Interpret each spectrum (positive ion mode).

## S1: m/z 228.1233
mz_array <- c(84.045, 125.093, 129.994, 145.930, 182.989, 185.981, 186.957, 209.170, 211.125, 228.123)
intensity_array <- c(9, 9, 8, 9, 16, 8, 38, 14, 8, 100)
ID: Best ion formula, uncertain: C11H18NO4+. A better scan would help confirm this. RT = 116 s

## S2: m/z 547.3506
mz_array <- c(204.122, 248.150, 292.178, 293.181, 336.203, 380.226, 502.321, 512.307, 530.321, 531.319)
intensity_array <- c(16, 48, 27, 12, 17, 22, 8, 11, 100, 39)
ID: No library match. Formula candidates: C29H47N4O6+ (97% of fragment height). Neutral losses: NH3 to 530.321. RT = 163 s

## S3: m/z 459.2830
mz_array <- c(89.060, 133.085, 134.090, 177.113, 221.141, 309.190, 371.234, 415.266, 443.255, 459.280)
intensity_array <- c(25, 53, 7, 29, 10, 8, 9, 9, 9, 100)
label <- c("C4H9O2+ from *CCOCCO", "C6H13O3+ from *CCOCCOCCO", NA, "C8H17O4+ from *CCOCCOCCOCCO", NA, "C14H29O7+ from *CCOCCOCCOCCOCCOCCOCCO", NA, NA, NA, "C20H43O11+ precursor")
ID: Likely decaethylene glycol, OCCOCCOCCOCCOCCOCCOCCOCCOCCOCCO (C20H42O11, [M+H]+). A better scan would help confirm this. Estimated probability 0.77. RT = 161 s.
Possible structures for C20H42O11 [M+H]+ (probability): 77% decaethylene glycol, OCCOCCOCCOCCOCCOCCOCCOCCOCCOCCO; 23% not listed

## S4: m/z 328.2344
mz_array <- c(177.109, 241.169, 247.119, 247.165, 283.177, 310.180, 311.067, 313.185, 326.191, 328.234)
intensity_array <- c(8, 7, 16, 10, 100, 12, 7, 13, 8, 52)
label <- c(NA, NA, NA, NA, "C12H27O7+ loss of C2H7N", NA, NA, NA, NA, "C14H34NO7+ precursor")
ID: Best ion formula, uncertain: C14H34NO7+. A better scan would help confirm this. Estimated probability 0.60. RT = 119 s.
Possible structures for C14H30O7 [M+NH4]+ (probability): 33% CCOCCOCCOCCOCCOCCOCCO; 67% not listed

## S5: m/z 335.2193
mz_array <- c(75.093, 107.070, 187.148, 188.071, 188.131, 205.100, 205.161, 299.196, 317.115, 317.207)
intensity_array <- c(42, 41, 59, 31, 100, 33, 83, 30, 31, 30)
label <- c("C3H11N2+", "C4H11O3+", "C14H19+", NA, NA, NA, "C14H21O+", "C15H27N2O4+ loss of 2 H2O", NA, "C15H29N2O5+ loss of H2O")
ID: Tentatively CC(C)(CO)C(O)C(=O)NCCCNC(=O)C(O)C(C)(C)CO (C15H30N2O6, [M+H]+). A better scan would help confirm this. Estimated probability 0.62. RT = 138 s.
Possible structures for C15H30N2O6 [M+H]+ (probability): 62% CC(C)(CO)C(O)C(=O)NCCCNC(=O)C(O)C(C)(C)CO; 6% CC(C)(CO)CC(=O)NCC(O)CNC(=O)C(O)C(C)(C)CO; 32% not listed

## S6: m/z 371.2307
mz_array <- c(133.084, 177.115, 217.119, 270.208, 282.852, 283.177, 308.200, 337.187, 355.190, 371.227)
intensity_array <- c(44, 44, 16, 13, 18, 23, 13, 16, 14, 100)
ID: Ion formula C16H35O9+; adduct and structure open. A better scan would help confirm this. RT = 150 s

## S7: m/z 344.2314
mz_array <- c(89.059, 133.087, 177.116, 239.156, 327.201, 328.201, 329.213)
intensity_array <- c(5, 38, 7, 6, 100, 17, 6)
label <- c("C4H9O2+", "C6H13O3+", NA, NA, "C14H31O8+ loss of NH3", NA, NA)
ID: Best ion formula, uncertain: C14H34NO8+. This ion alone may not settle the call. Estimated probability 0.77. RT = 134 s

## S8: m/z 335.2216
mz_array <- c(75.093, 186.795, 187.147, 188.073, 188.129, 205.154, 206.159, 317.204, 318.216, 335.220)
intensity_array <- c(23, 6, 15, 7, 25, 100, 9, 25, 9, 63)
label <- c("C3H11N2+", NA, "C14H19+", NA, "C9H18NO3+", "C9H21N2O3+", NA, "C15H29N2O5+ loss of H2O", NA, "C15H31N2O6+ precursor")
ID: Tentatively CC(C)(CO)C(O)C(=O)NCCCNC(=O)C(O)C(C)(C)CO (C15H30N2O6, [M+H]+). Estimated probability 0.67. RT = 139 s.
Possible structures for C15H30N2O6 [M+H]+ (probability): 67% CC(C)(CO)C(O)C(=O)NCCCNC(=O)C(O)C(C)(C)CO; 6% CC(C)(CO)CC(=O)NCC(O)CNC(=O)C(O)C(C)(C)CO; 27% not listed

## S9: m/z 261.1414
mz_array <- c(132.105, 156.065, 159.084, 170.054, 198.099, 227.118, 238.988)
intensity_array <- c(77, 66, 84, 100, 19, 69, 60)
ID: Best ion formula, uncertain: C11H21N2O5+. A better scan would help confirm this. RT = 105 s

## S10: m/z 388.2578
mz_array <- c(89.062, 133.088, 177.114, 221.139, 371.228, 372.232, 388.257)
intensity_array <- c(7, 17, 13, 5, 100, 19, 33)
label <- c(NA, NA, "C8H17O4+ from *CCOCCOCCOCCO", NA, "C16H35O9+ loss of NH3", NA, "C16H38NO9+ precursor")
ID: Likely Octaethylene glycol, OCCOCCOCCOCCOCCOCCOCCOCCO (C16H34O9, [M+NH4]+). Estimated probability 0.88. RT = 146 s.
Possible structures for C16H34O9 [M+NH4]+ (probability): 88% Octaethylene glycol, OCCOCCOCCOCCOCCOCCOCCOCCO; 12% not listed

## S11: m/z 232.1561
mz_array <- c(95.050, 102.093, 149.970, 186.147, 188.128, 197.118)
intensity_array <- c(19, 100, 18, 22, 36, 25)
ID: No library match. Formula candidates: C11H22NO4+ (88% of fragment height). Neutral losses: H2O + NH3 to 197.118. By mass alone: 102.093 C5H12NO+. RT = 143 s

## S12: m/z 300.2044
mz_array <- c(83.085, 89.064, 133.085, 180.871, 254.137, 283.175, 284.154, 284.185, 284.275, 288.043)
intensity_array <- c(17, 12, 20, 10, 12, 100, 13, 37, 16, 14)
label <- c("C6H11+", NA, "C6H13O3+ from *CCOCCOCCO", NA, NA, "C12H27O7+ loss of NH3", NA, NA, NA, NA)
ID: Likely Hexaethylene glycol, OCCOCCOCCOCCOCCOCCO (C12H26O7, [M+NH4]+). A better scan would help confirm this. Estimated probability 0.77. RT = 116 s.
Possible structures for C12H26O7 [M+NH4]+ (probability): 77% Hexaethylene glycol, OCCOCCOCCOCCOCCOCCO; 23% not listed

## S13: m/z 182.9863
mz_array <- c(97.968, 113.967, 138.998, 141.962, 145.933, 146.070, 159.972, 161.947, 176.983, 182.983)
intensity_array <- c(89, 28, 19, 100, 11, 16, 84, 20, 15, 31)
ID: Reads as inorganic or metal-containing ion. Estimated probability 0.80. RT = 132 s

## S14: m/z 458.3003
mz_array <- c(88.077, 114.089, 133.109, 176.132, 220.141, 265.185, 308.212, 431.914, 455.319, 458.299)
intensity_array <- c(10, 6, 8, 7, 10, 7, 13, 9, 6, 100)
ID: Best ion formula, uncertain: C20H44NO10+. A better scan would help confirm this. RT = 135 s

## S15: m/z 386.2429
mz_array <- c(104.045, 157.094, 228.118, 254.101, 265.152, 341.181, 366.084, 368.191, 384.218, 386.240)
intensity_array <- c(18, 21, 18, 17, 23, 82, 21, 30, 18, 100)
label <- c(NA, "C5H14N2NaO2+", NA, NA, NA, "C18H26N2NaO3+ loss of C2H7N", NA, NA, NA, "C20H33N3NaO3+ precursor")
ID: Best ion formula, uncertain: C20H33N3NaO3+. A better scan would help confirm this. Estimated probability 0.65. RT = 135 s

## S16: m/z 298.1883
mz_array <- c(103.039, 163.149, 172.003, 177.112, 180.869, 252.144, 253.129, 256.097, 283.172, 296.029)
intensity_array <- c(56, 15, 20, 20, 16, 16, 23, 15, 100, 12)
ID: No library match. Formula candidates: C12H28NO7+ (59% of fragment height). Neutral losses: C2H7N to 253.129, C2H6O to 252.144. By mass alone: 163.149 C12H19+. RT = 115 s

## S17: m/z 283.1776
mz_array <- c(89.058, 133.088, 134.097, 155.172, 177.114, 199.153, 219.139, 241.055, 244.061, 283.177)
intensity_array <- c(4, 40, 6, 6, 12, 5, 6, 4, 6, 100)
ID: Best ion formula, uncertain: C12H27O7+. A better scan would help confirm this. RT = 130 s

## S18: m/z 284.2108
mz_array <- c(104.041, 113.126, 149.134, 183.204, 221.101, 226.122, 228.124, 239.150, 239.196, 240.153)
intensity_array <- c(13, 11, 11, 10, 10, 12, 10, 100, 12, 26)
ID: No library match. No confident formula. By mass alone: 149.134 C11H17+. RT = 109 s

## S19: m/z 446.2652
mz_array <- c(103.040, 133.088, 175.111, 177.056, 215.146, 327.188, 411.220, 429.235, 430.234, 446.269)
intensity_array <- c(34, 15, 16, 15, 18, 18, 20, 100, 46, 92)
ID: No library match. No confident formula. Neutral losses: NH3 to 429.235. RT = 155 s

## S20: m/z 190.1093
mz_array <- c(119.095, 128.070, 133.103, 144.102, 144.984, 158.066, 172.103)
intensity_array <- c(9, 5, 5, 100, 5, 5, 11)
label <- c(NA, "C6H10NO2+ loss of C2H6O2", NA, "C7H14NO2+ loss of CH2O2", NA, NA, NA)
ID: Ion formula C8H16NO4+; adduct and structure open. A better scan would help confirm this. Estimated probability 0.98. RT = 126 s

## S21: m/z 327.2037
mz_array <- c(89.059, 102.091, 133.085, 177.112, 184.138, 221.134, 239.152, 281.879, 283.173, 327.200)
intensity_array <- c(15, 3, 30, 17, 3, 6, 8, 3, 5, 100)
label <- c("C4H9O2+ from *CCOCCO", NA, "C6H13O3+ from *CCOCCOCCO", "C8H17O4+ from *CCOCCOCCOCCO", NA, NA, NA, NA, "C12H27O7+ loss of C2H4O", "C14H31O8+ precursor")
ID: Likely heptaethylene glycol, OCCOCCOCCOCCOCCOCCOCCO (C14H30O8, [M+H]+). A better scan would help confirm this. Estimated probability 0.79. RT = 140 s.
Possible structures for C14H30O8 [M+H]+ (probability): 79% heptaethylene glycol, OCCOCCOCCOCCOCCOCCOCCO; 21% not listed

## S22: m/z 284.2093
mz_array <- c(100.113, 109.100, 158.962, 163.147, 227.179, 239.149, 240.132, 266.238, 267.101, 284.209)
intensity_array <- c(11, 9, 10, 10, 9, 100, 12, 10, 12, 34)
label <- c(NA, "C8H13+", NA, NA, NA, "C10H23O6+ loss of C2H7N", NA, NA, NA, "C12H30NO6+ precursor")
ID: Ion C12H30NO6+, likely [M+NH4]+ of C12H26O6; structure open. A better scan would help confirm this. Estimated probability 0.84. RT = 110 s.
Possible structures for C12H26O6 [M+NH4]+ (probability): 44% 3,6,9,12,15-Pentaoxaheptadecan-1-ol, CCOCCOCCOCCOCCOCCO; 56% not listed

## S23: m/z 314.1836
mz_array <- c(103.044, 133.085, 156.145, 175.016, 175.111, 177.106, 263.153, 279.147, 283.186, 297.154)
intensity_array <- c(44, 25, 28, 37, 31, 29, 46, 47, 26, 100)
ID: Ion formula C12H28NO8+; adduct and structure open. A better scan would help confirm this. Some main peaks are unassigned, so the spectrum may be mixed. RT = 127 s

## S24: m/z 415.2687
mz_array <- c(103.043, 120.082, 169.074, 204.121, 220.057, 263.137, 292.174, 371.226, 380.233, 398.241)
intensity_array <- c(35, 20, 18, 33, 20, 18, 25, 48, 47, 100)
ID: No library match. No confident formula. Neutral losses: NH3 to 398.241, H2O + NH3 to 380.233. RT = 145 s

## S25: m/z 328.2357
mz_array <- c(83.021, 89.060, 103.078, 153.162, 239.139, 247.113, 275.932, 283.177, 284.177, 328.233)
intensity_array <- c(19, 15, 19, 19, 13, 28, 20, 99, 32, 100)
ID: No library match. Formula candidates: C20H30N3O+ (52% of fragment height). Neutral losses: C2H7N to 283.177. By mass alone: 153.162 C11H21+, 89.060 C4H9O2+. RT = 118 s

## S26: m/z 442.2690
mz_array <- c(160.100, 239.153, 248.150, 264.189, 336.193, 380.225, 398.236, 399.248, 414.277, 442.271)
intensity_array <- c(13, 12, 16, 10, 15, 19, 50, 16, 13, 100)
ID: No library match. Formula candidates: C25H36N3O4+ (87% of fragment height). Neutral losses: CO to 414.277. RT = 149 s

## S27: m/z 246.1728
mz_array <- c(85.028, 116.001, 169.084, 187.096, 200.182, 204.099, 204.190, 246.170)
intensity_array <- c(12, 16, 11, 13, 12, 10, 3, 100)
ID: Best ion formula, uncertain: C12H24NO4+. A better scan would help confirm this. RT = 124 s

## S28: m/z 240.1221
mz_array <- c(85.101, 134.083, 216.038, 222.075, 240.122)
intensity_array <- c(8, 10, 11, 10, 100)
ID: Best ion formula, uncertain: C10H19NNaO4+. This ion alone may not settle the call. RT = 120 s

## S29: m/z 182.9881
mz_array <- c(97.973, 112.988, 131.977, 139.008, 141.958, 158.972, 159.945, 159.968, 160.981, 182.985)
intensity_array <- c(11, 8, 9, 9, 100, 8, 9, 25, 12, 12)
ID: Reads as inorganic or metal-containing ion. A better scan would help confirm this. Estimated probability 0.77. RT = 104 s

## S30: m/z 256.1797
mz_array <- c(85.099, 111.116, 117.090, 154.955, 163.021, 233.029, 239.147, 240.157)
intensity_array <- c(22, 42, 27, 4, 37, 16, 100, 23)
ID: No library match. No confident formula. By mass alone: 111.116 C8H15+, 85.099 C6H13+. RT = 104 s

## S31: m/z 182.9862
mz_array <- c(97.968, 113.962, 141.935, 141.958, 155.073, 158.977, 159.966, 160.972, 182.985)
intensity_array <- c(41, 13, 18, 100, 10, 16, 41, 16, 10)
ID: Reads as inorganic or metal-containing ion. Estimated probability 0.80. RT = 133 s

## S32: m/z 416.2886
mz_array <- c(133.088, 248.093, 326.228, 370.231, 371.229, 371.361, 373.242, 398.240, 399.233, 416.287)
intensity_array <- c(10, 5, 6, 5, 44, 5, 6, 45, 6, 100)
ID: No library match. No confident formula. Neutral losses: C2H7N to 371.229. RT = 150 s

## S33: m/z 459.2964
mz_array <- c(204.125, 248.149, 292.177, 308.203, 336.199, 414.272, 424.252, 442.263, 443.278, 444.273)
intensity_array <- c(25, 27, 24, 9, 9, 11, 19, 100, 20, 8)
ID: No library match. Formula candidates: C23H44N2O5P+ (96% of fragment height). Neutral losses: CH3NO to 414.272. RT = 151 s

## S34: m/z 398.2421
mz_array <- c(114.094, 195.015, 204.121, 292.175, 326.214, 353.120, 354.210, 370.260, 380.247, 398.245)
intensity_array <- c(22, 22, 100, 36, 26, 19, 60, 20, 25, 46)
label <- c(NA, NA, "C9H18NO4+", "C13H26NO6+", "C14H32NO7+ loss of C3H4O2", NA, "C15H32NO8+ loss of C2H4O", NA, NA, NA)
ID: Best ion formula, uncertain: C17H36NO9+. A better scan would help confirm this. Estimated probability 0.67. RT = 141 s

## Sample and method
Organism or sample type: Homo sapiens
Acquired on: maXis
Preparation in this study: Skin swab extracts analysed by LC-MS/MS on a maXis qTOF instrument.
Run details: material: skin swab extract
Project: skin swabs
